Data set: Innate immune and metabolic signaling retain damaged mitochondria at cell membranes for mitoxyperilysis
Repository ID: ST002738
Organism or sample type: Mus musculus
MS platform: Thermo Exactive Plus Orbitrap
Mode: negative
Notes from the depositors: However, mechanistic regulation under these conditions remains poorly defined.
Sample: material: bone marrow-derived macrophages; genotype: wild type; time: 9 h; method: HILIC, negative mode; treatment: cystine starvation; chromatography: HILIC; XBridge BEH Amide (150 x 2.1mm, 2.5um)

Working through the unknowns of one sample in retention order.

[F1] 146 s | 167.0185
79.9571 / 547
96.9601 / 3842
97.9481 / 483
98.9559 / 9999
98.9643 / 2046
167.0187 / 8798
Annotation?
Likely inorganic or metal-containing ion.

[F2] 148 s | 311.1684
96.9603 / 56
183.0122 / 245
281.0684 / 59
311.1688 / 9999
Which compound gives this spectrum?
Ion C17H27O3S-, likely [M-H]- of C17H28O3S; structure open.
Possible structures for C17H28O3S [M-H]- (probability): C11-LAS, CCCCCCC(CCCC)c1ccc(S(=O)(=O)O)cc1 (0.30); 4-undecan-3-ylbenzenesulfonic acid, CCCCCCCCC(CC)c1ccc(S(=O)(=O)O)cc1 (0.09); 4-undecylbenzenesulfonic acid, CCCCCCCCCCCc1ccc(S(=O)(=O)O)cc1 (0.03); other (0.58)
Assigned peaks: 311.1688 precursor; 183.0122 C8H7O3S-

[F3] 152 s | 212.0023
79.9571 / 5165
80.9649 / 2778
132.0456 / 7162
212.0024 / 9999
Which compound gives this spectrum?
[M-H]- of C8H7NO4S; best candidate, uncertain: Indoxyl sulfate, O=S(=O)(O)Oc1c[nH]c2ccccc12.
Possible structures for C8H7NO4S [M-H]- (probability): Indoxyl sulfate, O=S(=O)(O)Oc1c[nH]c2ccccc12 (0.65); O=S(=O)(O)Oc1ccc2[nH]ccc2c1 (in silico) (0.03); other (0.32)
Assigned peaks: 212.0024 precursor; 132.0456 C8H6NO- loss of SO3; 80.9649 HO3S-

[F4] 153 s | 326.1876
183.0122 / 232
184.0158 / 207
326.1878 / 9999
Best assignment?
Ion C18H29O3S-, likely [M-H]- of C18H30O3S; structure open. What was isolated is the M+1 isotope of that ion.

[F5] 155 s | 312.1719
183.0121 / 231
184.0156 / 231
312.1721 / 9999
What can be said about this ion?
Composition C17H27O3S-; not identified further. What was isolated is the M+1 isotope of that ion.

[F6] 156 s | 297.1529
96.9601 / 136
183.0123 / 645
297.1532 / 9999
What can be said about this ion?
Ion C16H25O3S-, likely [M-H]- of C16H26O3S; structure open. This scan alone may not settle the call.
Possible structures for C16H26O3S [M-H]- (probability): 4-decan-3-ylbenzenesulfonic acid, CCCCCCCC(CC)c1ccc(S(=O)(=O)O)cc1 (0.17); 4-decan-2-ylbenzenesulfonic acid, CCCCCCCCC(C)c1ccc(S(=O)(=O)O)cc1 (0.06); 4-decylbenzenesulfonic acid, CCCCCCCCCCc1ccc(S(=O)(=O)O)cc1 (0.04); 4-decan-5-ylbenzenesulfonic acid, CCCCCC(CCCC)c1ccc(S(=O)(=O)O)cc1 (0.04); C10-LAS, CCCCCCC(CCC)c1ccc(S(=O)(=O)O)cc1 (0.03); other (0.66)
Assigned peaks: 297.1532 precursor; 183.0123 C8H7O3S-

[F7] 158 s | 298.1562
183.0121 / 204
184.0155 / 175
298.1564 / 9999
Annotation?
Ion C16H25O3S-, likely [M-H]- of C16H26O3S; structure open. What was isolated is the M+1 isotope of that ion.

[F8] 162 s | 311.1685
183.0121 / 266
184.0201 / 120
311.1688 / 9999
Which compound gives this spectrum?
[M-H]- of C17H28O3S; a weak lead is 4-undecan-3-ylbenzenesulfonic acid, CCCCCCCCC(CC)c1ccc(S(=O)(=O)O)cc1 or something close to it. Likely class: Benzene and substituted derivatives.
Possible structures for C17H28O3S [M-H]- (probability): 4-undecan-2-ylbenzenesulfonic acid, CCCCCCCCCC(C)c1ccc(S(=O)(=O)O)cc1 (0.14); 4-undecan-3-ylbenzenesulfonic acid, CCCCCCCCC(CC)c1ccc(S(=O)(=O)O)cc1 (0.05); C11-LAS, CCCCCCC(CCCC)c1ccc(S(=O)(=O)O)cc1 (0.04); other (0.77)
Assigned peaks: 311.1688 precursor; 184.0201 C8H8O3S-•; 183.0121 C8H7O3S-

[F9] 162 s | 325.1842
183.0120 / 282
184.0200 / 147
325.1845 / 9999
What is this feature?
[M-H]- of C18H30O3S; a weak lead is 4-dodecan-2-ylbenzenesulfonic acid, CCCCCCCCCCC(C)c1ccc(S(=O)(=O)O)cc1 or something close to it. Likely class: Benzene and substituted derivatives.
Possible structures for C18H30O3S [M-H]- (probability): 4-dodecan-2-ylbenzenesulfonic acid, CCCCCCCCCCC(C)c1ccc(S(=O)(=O)O)cc1 (0.38); 4-dodecan-3-ylbenzenesulfonic acid, CCCCCCCCCC(CC)c1ccc(S(=O)(=O)O)cc1 (0.10); other (0.52)
Assigned peaks: 325.1845 precursor; 184.0200 C8H8O3S-•; 183.0120 C8H7O3S-

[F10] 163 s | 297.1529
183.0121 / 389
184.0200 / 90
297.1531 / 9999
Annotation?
[M-H]- of C16H26O3S; a weak lead is 4-decan-3-ylbenzenesulfonic acid, CCCCCCCC(CC)c1ccc(S(=O)(=O)O)cc1 or something close to it.
Possible structures for C16H26O3S [M-H]- (probability): 4-decan-2-ylbenzenesulfonic acid, CCCCCCCCC(C)c1ccc(S(=O)(=O)O)cc1 (0.18); 4-decan-3-ylbenzenesulfonic acid, CCCCCCCC(CC)c1ccc(S(=O)(=O)O)cc1 (0.07); C10-LAS, CCCCCCC(CCC)c1ccc(S(=O)(=O)O)cc1 (0.05); 4-decan-5-ylbenzenesulfonic acid, CCCCCC(CCCC)c1ccc(S(=O)(=O)O)cc1 (0.03); other (0.67)
Assigned peaks: 297.1531 precursor; 184.0200 C8H8O3S-•; 183.0121 C8H7O3S-

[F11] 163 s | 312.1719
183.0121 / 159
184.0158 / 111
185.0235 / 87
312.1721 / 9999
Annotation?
Composition C17H27O3S-; not identified further. What was isolated is the M+1 isotope of that ion.

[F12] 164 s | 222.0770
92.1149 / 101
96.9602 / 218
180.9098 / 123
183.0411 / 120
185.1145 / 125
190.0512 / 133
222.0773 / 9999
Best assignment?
Tentative composition C11H12NO4-. This scan alone may not settle the call.

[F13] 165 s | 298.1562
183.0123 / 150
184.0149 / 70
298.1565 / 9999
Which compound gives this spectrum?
Ion C16H25O3S-, likely [M-H]- of C16H26O3S; structure open. Likely class: Benzene and substituted derivatives. What was isolated is the M+1 isotope of that ion.

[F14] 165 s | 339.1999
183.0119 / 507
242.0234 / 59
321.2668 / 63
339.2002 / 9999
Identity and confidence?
Tentative composition C19H31O3S-.
Possible structures for C19H32O3S [M-H]- (probability): 4-tridecan-3-ylbenzenesulfonic acid, CCCCCCCCCCC(CC)c1ccc(S(=O)(=O)O)cc1 (0.12); 4-(5-methyldodecan-3-yl)benzenesulfonic acid, CCCCCCCC(C)CC(CC)c1ccc(S(=O)(=O)O)cc1 (0.03); other (0.85)
Assigned peaks: 339.2002 precursor; 183.0119 C8H7O3S-

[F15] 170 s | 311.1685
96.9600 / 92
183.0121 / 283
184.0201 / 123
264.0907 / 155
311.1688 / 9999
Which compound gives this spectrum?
Tentative composition C17H27O3S-.
Possible structures for C17H28O3S [M-H]- (probability): 4-undecylbenzenesulfonic acid, CCCCCCCCCCCc1ccc(S(=O)(=O)O)cc1 (0.27); 4-undecan-3-ylbenzenesulfonic acid, CCCCCCCCC(CC)c1ccc(S(=O)(=O)O)cc1 (0.08); 4-undecan-2-ylbenzenesulfonic acid, CCCCCCCCCC(C)c1ccc(S(=O)(=O)O)cc1 (0.06); C11-LAS, CCCCCCC(CCCC)c1ccc(S(=O)(=O)O)cc1 (0.03); other (0.56)
Assigned peaks: 311.1688 precursor; 184.0201 C8H8O3S-•; 183.0121 C8H7O3S-

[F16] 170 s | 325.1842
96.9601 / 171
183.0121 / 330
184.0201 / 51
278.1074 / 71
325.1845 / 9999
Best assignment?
[M-H]- of C18H30O3S; a weak lead is Dodecylbenzenesulfonic acid, CCCCCCCCCCCCc1ccc(S(=O)(=O)O)cc1 or something close to it.
Possible structures for C18H30O3S [M-H]- (probability): Dodecylbenzenesulfonic acid, CCCCCCCCCCCCc1ccc(S(=O)(=O)O)cc1 (0.48); 4-dodecan-3-ylbenzenesulfonic acid, CCCCCCCCCC(CC)c1ccc(S(=O)(=O)O)cc1 (0.11); other (0.41)
Assigned peaks: 325.1845 precursor; 184.0201 C8H8O3S-•; 183.0121 C8H7O3S-

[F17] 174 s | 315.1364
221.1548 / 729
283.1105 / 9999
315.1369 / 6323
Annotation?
Neutral losses: CH4O to 283.1105. Tentative formulas, best first: C15H24O5P- 0.85. The first would be C15H25O5P as [M-H]-. If C15H24O5P-: main product ions: 283.1105 C14H20O4P-, 221.1548 C14H21O2-.

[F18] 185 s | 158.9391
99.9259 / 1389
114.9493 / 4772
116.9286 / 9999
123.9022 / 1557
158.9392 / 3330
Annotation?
Likely inorganic or metal-containing ion.

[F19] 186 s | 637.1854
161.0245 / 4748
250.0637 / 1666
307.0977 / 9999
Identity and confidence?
Tentative formulas, best first: C23H33N4O17- 0.12.
